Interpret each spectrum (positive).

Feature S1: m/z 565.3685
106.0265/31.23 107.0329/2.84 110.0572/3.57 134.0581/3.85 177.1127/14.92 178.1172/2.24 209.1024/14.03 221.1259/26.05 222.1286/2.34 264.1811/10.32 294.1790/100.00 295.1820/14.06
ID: Ion formula probably C26H50N6NaO6+. Retention time: 510 s.
Fragment ions: m/z 221.1259 C10H18N2NaO2+; m/z 106.0265 C4H5NNaO+

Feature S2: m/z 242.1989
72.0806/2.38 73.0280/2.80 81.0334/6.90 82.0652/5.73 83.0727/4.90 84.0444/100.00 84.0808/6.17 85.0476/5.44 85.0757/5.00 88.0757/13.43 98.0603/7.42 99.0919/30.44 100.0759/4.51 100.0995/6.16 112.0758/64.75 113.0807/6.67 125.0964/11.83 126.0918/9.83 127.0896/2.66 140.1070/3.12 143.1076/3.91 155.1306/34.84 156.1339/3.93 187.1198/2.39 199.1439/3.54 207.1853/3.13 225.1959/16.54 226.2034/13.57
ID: Small ions: 99.0919 C5H11N2+, 85.0757 C4H9N2+. Retention time: 511 s.

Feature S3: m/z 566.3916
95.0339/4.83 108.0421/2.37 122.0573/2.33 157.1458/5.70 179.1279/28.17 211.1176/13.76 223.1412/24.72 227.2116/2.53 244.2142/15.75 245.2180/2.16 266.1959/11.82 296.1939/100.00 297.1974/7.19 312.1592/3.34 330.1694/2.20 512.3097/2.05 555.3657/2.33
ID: Ion formula probably C29H52N5O6+. This ion alone may not settle the call. Retention time: 529 s.
Fragment ions: m/z 95.0339 C2H7O4+

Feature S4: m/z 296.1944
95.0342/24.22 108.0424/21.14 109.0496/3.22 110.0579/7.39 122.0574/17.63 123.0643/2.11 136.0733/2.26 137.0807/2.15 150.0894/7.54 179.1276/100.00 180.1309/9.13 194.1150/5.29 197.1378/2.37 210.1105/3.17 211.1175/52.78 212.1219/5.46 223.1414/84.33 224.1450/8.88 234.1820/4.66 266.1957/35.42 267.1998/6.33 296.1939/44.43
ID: [M+Na]+ of C13H27N3O3, probably Fragin, CCCCCCCC(=O)NCC(C(C)C)[N+]([O-])=NO. This ion alone may not settle the call. Retention time: 533 s.
Fragment ions: m/z 296.1939 C13H27N3NaO3+ precursor; m/z 223.1414 C10H20N2NaO2+ loss of C3H7NO; m/z 194.1150 C9H17NNaO2+; m/z 150.0894 C7H13NNaO+; m/z 122.0574 C5H9NNaO+; m/z 110.0579 C4H9NNaO+; m/z 108.0424 C4H7NNaO+

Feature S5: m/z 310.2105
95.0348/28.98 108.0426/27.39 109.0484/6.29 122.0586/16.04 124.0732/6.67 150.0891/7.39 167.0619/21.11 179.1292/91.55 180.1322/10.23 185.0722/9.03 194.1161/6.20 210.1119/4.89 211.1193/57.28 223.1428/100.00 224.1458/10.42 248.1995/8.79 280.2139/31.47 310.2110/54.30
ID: Ion formula probably C14H29N3NaO3+. This ion alone may not settle the call. Retention time: 574 s.
Fragment ions: m/z 310.2110 C14H29N3NaO3+ precursor; m/z 179.1292 C11H17NO+•; m/z 150.0891 C7H13NNaO+; m/z 124.0732 C5H11NNaO+; m/z 108.0426 C4H7NNaO+

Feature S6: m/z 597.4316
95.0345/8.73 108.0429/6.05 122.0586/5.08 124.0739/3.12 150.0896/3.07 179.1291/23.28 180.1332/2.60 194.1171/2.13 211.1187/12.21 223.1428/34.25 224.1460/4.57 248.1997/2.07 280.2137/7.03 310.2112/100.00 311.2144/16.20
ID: Ion formula probably C28H58N6NaO6+. This ion alone may not settle the call. Retention time: 576 s.
Fragment ions: m/z 280.2137 C14H26N5O+; m/z 179.1291 C9H15N4+

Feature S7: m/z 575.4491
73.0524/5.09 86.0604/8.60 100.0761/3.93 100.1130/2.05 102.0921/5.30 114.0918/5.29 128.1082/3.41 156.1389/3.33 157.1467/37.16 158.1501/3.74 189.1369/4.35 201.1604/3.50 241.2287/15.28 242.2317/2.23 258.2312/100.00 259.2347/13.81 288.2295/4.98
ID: Ion formula probably C28H59N6O6+. This ion alone may not settle the call. Retention time: 578 s.
Fragment ions: m/z 241.2287 C14H29N2O+; m/z 114.0918 C6H12NO+; m/z 102.0921 C5H12NO+; m/z 86.0604 C4H8NO+

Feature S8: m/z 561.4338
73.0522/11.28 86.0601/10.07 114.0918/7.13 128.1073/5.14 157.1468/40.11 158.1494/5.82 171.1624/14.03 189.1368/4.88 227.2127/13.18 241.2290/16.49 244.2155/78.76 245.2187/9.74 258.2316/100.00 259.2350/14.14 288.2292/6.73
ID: Small ions: 128.1073 C7H14NO+, 114.0918 C6H12NO+, 86.0601 C4H8NO+. Retention time: 583 s.

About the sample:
Sample origin: Burkholderia
Acquired on: impact
Sample metadata: extract: ethyl acetate; time: 24 h; strain: Burkholderia cenocepacia K56-2; medium: LB
Study: Burkholderia trimethoprim LB
Tags: Burkholderia, Trimethoprim
